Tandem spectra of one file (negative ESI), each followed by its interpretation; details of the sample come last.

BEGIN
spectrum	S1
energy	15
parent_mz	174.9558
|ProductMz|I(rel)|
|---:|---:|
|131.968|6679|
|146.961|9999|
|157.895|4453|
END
Reads as inorganic or metal-containing ion. This scan alone may not settle the call. Estimated probability 0.78. Retention time: 864 s.

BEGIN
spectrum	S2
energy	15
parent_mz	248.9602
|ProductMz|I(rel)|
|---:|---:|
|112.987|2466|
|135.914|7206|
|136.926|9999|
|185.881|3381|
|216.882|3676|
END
Reads as inorganic or metal-containing ion. This scan alone may not settle the call. Estimated probability 0.75. Retention time: 881 s.

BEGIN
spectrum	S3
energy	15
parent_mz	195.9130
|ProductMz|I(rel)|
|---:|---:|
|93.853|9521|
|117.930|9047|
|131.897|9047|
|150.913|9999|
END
The ion is C5HCl3NO-. This scan alone may not settle the call. Some main peaks are unassigned, so the spectrum may be mixed. Retention time: 836 s.

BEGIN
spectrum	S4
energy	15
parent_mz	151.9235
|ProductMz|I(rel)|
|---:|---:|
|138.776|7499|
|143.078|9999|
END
Reads as inorganic or metal-containing ion. This scan alone may not settle the call. Estimated probability 0.78. Retention time: 843 s.

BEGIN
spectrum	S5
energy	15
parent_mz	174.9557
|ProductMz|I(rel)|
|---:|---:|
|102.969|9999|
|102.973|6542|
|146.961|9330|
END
Reads as inorganic or metal-containing ion. This scan alone may not settle the call. Estimated probability 0.78. Retention time: 872 s.

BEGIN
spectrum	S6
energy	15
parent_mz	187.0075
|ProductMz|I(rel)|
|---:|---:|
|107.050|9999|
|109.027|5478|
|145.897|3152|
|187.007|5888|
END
Ion C7H7O4S-, likely [M-H]- of C7H8O4S; structure open. Estimated probability 0.89. Retention time: 861 s.
Structure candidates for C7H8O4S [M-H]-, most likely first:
  p-Cresol sulfate, Cc1ccc(OS(=O)(=O)O)cc1: 0.26
  o-cresol sulfate, Cc1ccccc1OS(=O)(=O)O: 0.09
  other: 0.65

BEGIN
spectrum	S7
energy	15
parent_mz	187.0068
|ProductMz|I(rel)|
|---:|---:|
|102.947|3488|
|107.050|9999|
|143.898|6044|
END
Ion C7H7O4S-, likely [M-H]- of C7H8O4S; structure open. Estimated probability 0.82. Retention time: 853 s.
Structure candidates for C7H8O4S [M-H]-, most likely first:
  p-Cresol sulfate, Cc1ccc(OS(=O)(=O)O)cc1: 0.26
  o-cresol sulfate, Cc1ccccc1OS(=O)(=O)O: 0.08
  other: 0.66

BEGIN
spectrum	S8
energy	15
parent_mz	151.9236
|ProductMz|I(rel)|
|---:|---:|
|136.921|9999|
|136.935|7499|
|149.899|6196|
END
Reads as inorganic or metal-containing ion. This scan alone may not settle the call. Estimated probability 0.78. Retention time: 865 s.

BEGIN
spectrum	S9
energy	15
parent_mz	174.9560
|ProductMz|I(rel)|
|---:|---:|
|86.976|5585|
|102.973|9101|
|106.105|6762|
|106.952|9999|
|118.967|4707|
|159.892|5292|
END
Reads as inorganic or metal-containing ion. This scan alone may not settle the call. Estimated probability 0.73. Retention time: 880 s.

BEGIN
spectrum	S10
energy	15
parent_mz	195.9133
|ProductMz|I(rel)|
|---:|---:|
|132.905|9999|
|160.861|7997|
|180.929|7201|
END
Reads as inorganic or metal-containing ion. This scan alone may not settle the call. Estimated probability 0.78. Retention time: 876 s.

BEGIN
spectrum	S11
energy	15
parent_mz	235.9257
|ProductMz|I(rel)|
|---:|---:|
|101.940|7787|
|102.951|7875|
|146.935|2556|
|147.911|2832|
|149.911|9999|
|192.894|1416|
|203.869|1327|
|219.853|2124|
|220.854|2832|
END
Reads as inorganic or metal-containing ion. This scan alone may not settle the call. Estimated probability 0.78. Retention time: 873 s.

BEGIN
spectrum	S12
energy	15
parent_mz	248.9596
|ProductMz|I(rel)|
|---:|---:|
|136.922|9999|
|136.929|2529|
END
Reads as inorganic or metal-containing ion. This scan alone may not settle the call. Estimated probability 0.78. Retention time: 871 s.

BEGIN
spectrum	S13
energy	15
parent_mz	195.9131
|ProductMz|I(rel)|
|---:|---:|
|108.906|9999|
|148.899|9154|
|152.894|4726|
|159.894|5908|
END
Best ion formula, uncertain: C5HCl3NO-. This scan alone may not settle the call. Some main peaks are unassigned, so the spectrum may be mixed. Retention time: 868 s.

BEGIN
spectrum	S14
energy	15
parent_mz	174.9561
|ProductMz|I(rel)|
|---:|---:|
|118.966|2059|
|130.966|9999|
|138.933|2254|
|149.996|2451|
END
Reads as inorganic or metal-containing ion. This scan alone may not settle the call. Estimated probability 0.78. Retention time: 856 s.

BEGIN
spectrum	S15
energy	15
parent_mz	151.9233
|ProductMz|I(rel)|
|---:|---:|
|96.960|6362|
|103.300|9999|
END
Reads as inorganic or metal-containing ion. This scan alone may not settle the call. Estimated probability 0.74. Retention time: 857 s.

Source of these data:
Acquired on: Waters SYNAPT G2-S
